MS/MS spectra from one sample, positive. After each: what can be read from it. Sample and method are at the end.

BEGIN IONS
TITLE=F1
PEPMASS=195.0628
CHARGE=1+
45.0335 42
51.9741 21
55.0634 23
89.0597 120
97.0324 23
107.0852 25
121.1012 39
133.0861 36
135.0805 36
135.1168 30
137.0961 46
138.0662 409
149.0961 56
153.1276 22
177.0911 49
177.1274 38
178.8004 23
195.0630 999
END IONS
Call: The ion is C8H12NaO4+. Another ion of the same compound would help confirm this. RT = 170 s

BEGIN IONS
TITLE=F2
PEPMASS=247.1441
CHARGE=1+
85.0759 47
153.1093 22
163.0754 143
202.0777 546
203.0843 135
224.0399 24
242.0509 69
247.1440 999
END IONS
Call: Tentative composition C14H19N2O2+. Another ion of the same compound would help confirm this. RT = 170 s

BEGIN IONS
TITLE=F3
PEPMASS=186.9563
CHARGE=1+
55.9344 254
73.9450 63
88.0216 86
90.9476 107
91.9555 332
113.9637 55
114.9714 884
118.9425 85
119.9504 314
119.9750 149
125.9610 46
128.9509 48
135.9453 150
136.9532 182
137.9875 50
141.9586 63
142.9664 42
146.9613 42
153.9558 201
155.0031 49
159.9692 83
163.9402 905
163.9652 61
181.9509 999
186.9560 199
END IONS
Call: Likely inorganic or metal-containing ion. RT = 171 s

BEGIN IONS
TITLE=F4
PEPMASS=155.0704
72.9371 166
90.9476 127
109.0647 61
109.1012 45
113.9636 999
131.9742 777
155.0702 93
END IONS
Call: The ion is C8H11O3+. Much of the strong signal is not assigned to this ion. RT = 171 s

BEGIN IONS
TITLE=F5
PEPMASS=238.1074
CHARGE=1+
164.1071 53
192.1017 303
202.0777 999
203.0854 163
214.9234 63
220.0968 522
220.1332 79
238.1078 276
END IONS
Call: The ion is C12H16NO4+. RT = 173 s

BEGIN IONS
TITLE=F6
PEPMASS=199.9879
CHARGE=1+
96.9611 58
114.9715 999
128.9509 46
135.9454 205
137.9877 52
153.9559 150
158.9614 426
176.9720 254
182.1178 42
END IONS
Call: Likely inorganic or metal-containing ion. RT = 173 s

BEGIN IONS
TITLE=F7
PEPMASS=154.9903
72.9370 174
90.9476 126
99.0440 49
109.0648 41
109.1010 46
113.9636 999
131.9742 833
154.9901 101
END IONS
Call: Likely inorganic or metal-containing ion. RT = 174 s

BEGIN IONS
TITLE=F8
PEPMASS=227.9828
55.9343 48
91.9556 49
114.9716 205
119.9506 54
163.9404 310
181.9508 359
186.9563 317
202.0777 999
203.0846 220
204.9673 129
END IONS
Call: Likely inorganic or metal-containing ion. RT = 175 s

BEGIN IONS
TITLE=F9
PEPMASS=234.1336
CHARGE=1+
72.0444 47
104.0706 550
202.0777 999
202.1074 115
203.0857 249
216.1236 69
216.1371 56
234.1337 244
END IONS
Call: Tentative composition C10H20NO5+. RT = 175 s

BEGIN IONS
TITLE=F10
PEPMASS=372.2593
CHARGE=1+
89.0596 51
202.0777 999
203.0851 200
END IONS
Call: Tentative composition C16H38NO8+. This scan alone may not settle the call. RT = 177 s

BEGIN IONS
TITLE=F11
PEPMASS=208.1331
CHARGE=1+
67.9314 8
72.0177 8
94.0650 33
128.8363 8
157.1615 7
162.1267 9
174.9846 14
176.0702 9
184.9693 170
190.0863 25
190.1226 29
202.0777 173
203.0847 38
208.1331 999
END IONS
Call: The ion is C12H18NO2+. This scan alone may not settle the call. RT = 178 s

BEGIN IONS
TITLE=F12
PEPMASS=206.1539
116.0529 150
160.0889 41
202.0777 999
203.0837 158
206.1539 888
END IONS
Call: Tentative composition C13H20NO+. RT = 178 s

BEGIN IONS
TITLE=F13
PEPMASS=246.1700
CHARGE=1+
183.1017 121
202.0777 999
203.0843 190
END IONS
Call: Tentative composition C12H24NO4+. Another ion of the same compound would help confirm this. Much of the strong signal is not assigned to this ion. RT = 178 s

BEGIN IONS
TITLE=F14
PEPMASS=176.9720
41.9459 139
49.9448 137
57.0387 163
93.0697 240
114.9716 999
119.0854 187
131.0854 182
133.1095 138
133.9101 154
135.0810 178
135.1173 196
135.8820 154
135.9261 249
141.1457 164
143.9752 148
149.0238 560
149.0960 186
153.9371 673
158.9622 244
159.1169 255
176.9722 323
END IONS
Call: Precursor loses H2O to 158.9622. RT = 179 s

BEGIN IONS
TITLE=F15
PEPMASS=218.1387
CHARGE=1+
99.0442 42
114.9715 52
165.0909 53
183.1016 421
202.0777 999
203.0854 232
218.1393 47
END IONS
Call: Tentative composition C10H20NO4+. This spectrum alone may not be enough to confirm it. Much of the strong signal is not assigned to this ion. RT = 180 s

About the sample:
Listed for the study as a whole: Synechococcus, environmental samples
MS platform: Orbitrap Exploris 480
Preparation in this study: Seawater DOM extracted by PPL SPE, mixed with Synechococcus methanol extract, redissolved in 50% methanol. Hypersil Gold C18 column, water/acetonitrile with 0.1% formic acid gradient, Orbitrap Exploris 480, HESI positive mode, MS2 DDA.
Material: algal extract only
Method: Pos mode, MS2, Orbitrap Exploris 480, C18
Study: DOM Interlab Ring Trial LCMS - Lab 26
Tags: LCMS, DOM, Algal, Interlab
MassIVE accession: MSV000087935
